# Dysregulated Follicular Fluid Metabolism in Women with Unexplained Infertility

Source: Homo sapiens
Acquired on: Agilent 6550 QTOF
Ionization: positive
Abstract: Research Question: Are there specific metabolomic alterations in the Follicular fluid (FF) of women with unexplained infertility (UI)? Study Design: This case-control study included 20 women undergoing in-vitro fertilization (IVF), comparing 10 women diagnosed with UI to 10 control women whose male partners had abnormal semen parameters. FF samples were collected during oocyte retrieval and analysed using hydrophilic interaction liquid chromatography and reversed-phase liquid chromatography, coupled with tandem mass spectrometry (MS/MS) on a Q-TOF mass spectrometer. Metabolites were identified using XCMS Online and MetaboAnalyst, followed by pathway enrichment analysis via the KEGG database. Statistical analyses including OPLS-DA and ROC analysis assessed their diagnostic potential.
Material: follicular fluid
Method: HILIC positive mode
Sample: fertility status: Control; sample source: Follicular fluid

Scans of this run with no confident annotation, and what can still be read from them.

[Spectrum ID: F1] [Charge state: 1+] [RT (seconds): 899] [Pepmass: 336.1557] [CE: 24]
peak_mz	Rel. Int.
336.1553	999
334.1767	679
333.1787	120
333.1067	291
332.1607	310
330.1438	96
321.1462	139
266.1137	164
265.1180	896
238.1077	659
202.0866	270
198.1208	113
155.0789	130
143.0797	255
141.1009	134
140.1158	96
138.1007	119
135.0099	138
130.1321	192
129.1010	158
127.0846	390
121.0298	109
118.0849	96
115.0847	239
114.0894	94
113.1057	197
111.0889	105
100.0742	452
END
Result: Fragments with one fitting formula: 143.0797 C6H11N2O2+, 138.1007 C7H12N3+, 130.1321 C6H16N3+, 118.0849 C5H12NO2+, 115.0847 C5H11N2O+, 113.1057 C6H13N2+. Formula: undetermined. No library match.

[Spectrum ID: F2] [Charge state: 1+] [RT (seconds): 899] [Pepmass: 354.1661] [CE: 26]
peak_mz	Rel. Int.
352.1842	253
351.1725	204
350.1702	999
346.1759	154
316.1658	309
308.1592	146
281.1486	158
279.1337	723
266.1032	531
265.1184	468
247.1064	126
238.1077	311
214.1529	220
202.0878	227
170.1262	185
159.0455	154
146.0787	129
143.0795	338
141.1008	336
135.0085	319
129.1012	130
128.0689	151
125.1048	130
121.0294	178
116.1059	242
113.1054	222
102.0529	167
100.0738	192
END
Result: Precursor loses CH2O2 to 308.1592, C2H5NO2 to 279.1337. Fragments with one fitting formula: 143.0795 C6H11N2O2+. Formula: undetermined. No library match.

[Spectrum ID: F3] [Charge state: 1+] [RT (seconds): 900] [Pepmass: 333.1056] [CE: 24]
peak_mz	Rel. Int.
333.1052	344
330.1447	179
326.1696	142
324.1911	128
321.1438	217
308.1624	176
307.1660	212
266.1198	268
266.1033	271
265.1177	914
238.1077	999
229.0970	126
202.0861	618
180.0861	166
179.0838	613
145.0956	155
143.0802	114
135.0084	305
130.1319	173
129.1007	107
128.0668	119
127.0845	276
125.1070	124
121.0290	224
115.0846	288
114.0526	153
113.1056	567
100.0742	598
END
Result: Fragments with one fitting formula: 145.0956 C6H13N2O2+, 143.0802 C6H11N2O2+, 130.1319 C6H16N3+, 125.1070 C7H13N2+, 113.1056 C6H13N2+. Formula: undetermined. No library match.

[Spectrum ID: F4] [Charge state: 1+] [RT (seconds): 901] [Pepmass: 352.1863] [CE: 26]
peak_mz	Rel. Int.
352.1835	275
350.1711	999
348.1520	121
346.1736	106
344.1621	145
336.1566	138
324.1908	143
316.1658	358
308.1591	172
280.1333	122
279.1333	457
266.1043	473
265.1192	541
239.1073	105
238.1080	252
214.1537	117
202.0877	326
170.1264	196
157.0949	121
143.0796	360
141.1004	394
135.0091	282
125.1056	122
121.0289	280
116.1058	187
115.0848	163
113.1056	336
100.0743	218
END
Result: Precursor loses CO to 324.1908, 2 H2O to 316.1658. Fragments with one fitting formula: 143.0796 C6H11N2O2+, 125.1056 C7H13N2+, 115.0848 C5H11N2O+, 113.1056 C6H13N2+. Ranked ion formulas (unconfirmed): C14H30N3O5S+, score 0.20. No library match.

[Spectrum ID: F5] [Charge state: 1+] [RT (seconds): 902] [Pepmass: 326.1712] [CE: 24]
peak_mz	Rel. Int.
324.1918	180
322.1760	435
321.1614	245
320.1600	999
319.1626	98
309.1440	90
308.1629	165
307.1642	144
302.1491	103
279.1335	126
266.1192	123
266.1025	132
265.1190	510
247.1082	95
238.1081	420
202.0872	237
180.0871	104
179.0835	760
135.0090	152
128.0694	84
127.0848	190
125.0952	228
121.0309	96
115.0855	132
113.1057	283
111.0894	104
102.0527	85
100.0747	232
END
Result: Fragments with one fitting formula: 115.0855 C5H11N2O+, 113.1057 C6H13N2+. Formula: undetermined. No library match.

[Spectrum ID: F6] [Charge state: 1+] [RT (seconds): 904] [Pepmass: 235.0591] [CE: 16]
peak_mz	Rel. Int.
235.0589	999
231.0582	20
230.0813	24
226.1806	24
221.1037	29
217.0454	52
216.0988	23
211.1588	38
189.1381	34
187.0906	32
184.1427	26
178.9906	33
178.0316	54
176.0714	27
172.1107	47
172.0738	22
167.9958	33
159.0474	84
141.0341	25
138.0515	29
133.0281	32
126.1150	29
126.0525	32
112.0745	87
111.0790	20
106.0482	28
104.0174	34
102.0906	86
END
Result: Fragments with one fitting formula: 106.0482 C3H8NO3+. Formula: undetermined. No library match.

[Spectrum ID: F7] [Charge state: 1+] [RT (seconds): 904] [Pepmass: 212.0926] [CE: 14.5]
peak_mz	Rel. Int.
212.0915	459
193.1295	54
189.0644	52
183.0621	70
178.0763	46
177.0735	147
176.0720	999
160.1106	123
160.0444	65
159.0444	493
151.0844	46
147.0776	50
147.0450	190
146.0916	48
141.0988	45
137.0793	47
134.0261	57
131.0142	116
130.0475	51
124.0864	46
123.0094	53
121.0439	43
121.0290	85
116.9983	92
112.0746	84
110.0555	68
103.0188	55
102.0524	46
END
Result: Precursor loses 2 H2O to 176.0720. Formula: undetermined. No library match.

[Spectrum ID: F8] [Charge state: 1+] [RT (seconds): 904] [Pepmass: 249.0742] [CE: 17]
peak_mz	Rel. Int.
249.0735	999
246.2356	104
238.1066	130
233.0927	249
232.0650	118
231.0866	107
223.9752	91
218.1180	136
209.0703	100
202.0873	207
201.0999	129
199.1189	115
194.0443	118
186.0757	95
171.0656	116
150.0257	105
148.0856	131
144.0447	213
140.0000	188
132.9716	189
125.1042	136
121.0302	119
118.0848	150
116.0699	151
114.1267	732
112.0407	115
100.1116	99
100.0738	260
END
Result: Fragments with one fitting formula: 118.0848 C5H12NO2+, 116.0699 C5H10NO2+, 100.1116 C6H14N+. Formula: undetermined. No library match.

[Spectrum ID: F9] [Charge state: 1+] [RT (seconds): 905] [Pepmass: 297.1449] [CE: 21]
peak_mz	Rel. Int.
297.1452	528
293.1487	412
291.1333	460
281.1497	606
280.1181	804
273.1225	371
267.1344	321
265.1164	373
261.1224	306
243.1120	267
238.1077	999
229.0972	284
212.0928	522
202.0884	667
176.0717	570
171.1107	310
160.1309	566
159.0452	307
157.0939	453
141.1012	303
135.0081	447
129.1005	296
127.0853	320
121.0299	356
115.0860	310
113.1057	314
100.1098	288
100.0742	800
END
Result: Precursor loses NH3 to 280.1181, CH2O to 267.1344. Ranked ion formulas (unconfirmed): C11H25N2O5S+, score 0.84. Top candidate: [M+H]+ of C11H24N2O5S. Under C11H25N2O5S+: peaks explained: 280.1181 C11H22NO5S+, 267.1344 C10H23N2O4S+, 238.1077 C9H20NO4S+, 212.0928 C7H18NO4S+, 202.0884 C9H16NO2S+, 176.0717 C7H14NO2S+, 171.1107 C8H15N2O2+, 160.1309 C8H18NO2+, 159.0452 C7H11O2S+, 141.1012 C7H13N2O+, 129.1005 C6H13N2O+, 127.0853 C6H11N2O+, 121.0299 C4H9O2S+, 115.0860 C5H11N2O+, 113.1057 C6H13N2+, 100.0742 C5H10NO+. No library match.

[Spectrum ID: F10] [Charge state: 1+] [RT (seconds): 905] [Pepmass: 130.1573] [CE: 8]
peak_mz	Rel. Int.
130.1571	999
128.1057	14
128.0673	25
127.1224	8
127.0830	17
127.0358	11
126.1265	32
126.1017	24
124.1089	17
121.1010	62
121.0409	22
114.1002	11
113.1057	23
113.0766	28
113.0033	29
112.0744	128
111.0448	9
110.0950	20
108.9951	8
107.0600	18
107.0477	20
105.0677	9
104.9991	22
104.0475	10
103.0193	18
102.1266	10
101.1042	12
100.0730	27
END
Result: Tentative composition C8H20N+. May be an in-source fragment.

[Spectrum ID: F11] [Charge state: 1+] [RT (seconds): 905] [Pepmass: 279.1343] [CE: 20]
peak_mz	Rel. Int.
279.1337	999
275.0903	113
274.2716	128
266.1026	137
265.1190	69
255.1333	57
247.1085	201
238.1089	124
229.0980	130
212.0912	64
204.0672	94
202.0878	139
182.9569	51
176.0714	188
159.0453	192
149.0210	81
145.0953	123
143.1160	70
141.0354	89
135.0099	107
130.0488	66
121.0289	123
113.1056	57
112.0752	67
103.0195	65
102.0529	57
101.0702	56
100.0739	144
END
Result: Precursor loses CH4O to 247.1085. Fragments with one fitting formula: 145.0953 C6H13N2O2+, 130.0488 C5H8NO3+, 113.1056 C6H13N2+, 112.0752 C6H10NO+, 101.0702 C4H9N2O+. Formula: undetermined. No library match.

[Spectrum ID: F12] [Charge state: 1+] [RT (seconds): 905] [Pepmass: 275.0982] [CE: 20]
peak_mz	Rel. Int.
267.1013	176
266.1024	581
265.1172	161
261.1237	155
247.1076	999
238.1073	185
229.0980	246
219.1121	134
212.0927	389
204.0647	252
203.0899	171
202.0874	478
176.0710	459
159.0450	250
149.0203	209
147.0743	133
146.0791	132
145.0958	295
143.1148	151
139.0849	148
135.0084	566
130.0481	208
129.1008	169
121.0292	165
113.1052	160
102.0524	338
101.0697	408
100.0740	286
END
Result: Fragments with one fitting formula: 147.0743 C5H11N2O3+, 146.0791 C6H12NO3+, 145.0958 C6H13N2O2+, 130.0481 C5H8NO3+, 101.0697 C4H9N2O+. Formula: undetermined. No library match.

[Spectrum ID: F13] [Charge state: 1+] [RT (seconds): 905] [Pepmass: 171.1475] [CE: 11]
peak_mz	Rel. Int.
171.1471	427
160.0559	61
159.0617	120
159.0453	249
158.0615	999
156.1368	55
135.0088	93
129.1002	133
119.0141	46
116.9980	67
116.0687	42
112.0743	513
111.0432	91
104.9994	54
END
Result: Precursor loses C3H6 to 129.1002, C3H9N to 112.0743. Formula: undetermined. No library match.

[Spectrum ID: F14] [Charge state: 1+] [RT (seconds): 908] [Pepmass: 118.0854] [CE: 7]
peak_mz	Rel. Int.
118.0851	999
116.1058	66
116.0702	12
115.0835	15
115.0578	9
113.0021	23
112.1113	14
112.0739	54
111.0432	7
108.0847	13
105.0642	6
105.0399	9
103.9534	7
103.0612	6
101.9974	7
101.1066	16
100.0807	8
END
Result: The ion is C5H12NO2+.

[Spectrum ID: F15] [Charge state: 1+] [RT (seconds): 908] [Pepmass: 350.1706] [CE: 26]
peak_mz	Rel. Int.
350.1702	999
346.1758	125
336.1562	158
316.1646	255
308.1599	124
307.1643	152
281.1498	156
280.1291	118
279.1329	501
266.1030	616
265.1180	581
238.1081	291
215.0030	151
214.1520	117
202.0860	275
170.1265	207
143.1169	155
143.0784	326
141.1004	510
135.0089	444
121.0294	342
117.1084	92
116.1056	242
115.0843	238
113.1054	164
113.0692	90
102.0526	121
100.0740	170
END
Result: Precursor loses C2H2O to 308.1599, HNCO to 307.1643. Fragments with one fitting formula: 143.1169 C7H15N2O+, 113.0692 C5H9N2O+. Formula: undetermined. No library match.

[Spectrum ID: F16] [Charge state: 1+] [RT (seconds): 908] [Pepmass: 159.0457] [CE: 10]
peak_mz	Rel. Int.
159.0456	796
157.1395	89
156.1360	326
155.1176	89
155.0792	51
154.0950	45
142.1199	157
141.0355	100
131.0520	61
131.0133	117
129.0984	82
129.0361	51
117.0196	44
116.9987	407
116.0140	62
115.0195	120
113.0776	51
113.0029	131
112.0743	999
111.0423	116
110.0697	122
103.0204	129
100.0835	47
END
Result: Precursor loses C2H4 to 131.0133, C3H6 to 116.9987, C2H6O to 113.0029, CH4S to 111.0423. Fragments with one fitting formula: 110.0697 C5H8N3+. Formula: undetermined. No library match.

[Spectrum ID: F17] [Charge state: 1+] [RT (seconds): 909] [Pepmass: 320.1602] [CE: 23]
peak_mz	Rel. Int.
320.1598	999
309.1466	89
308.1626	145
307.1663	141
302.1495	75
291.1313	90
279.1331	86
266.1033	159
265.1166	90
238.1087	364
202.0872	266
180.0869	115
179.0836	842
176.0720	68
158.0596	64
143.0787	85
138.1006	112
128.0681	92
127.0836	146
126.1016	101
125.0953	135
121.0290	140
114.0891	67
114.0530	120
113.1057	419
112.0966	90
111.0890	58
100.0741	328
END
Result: Fragments with one fitting formula: 138.1006 C7H12N3+, 125.0953 C8H13O+, 113.1057 C6H13N2+. Formula: undetermined. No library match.

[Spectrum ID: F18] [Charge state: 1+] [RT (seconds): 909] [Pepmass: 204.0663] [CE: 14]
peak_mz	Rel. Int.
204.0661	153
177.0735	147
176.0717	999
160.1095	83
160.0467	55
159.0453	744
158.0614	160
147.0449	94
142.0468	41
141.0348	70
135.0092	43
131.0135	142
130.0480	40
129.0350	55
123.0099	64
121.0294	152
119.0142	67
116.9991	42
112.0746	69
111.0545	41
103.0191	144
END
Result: Precursor loses CO to 176.0717, CH3NO to 159.0453, CH2O2 to 158.0614. Ranked ion formulas (unconfirmed): C8H14NO3S+, score 0.54. Under C8H14NO3S+: peaks explained: 176.0717 C7H14NO2S+, 159.0453 C7H11O2S+, 158.0614 C7H12NOS+, 141.0348 C7H9OS+, 135.0092 C4H7O3S+, 130.0480 C5H8NO3+, 129.0350 C6H9OS+, 123.0099 C3H7O3S+, 119.0142 C4H7O2S+, 116.9991 C4H5O2S+, 112.0746 C6H10NO+. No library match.

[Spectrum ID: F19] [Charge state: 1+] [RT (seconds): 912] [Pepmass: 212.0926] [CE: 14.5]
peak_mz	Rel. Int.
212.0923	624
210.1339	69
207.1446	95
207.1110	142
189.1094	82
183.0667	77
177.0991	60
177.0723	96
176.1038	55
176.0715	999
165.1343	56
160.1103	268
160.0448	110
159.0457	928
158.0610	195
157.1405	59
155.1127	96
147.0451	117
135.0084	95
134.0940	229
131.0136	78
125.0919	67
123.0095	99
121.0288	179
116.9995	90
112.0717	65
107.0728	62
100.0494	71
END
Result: Precursor loses 2 H2O to 176.0715, 3 H2O to 158.0610, C3H9NO2 to 121.0288. Ranked ion formulas (unconfirmed): C7H18NO4S+, score 0.20. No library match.
